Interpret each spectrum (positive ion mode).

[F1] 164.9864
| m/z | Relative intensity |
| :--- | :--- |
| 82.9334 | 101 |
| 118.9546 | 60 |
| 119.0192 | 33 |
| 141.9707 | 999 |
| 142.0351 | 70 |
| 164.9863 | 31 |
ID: Likely inorganic or metal-containing ion.

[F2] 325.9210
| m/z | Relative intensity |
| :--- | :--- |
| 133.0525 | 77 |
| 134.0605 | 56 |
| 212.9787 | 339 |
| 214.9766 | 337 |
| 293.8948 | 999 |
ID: Likely inorganic or metal-containing ion.

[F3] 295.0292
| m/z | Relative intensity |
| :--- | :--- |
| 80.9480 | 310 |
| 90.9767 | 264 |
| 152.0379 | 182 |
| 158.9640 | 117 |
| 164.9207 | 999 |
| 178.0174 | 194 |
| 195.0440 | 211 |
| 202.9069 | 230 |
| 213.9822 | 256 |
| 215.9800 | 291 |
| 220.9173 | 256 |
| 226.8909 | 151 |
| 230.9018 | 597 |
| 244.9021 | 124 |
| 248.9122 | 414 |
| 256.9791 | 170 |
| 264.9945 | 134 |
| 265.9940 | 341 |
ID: Likely inorganic or metal-containing ion.

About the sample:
Instrument: Q Exactive
Preparation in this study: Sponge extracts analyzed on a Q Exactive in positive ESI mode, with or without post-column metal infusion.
Sample: method: positive mode, V/Ca/Mg infusion; material: sponge extract
Title: 06102022 QE pos-mode
Accession: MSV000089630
